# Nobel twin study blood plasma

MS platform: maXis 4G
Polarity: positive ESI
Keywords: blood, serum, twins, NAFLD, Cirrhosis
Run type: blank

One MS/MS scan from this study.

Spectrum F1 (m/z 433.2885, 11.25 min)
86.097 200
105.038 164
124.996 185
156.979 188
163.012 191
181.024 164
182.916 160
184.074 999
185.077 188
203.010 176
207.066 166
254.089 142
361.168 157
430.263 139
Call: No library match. Formula: undetermined.
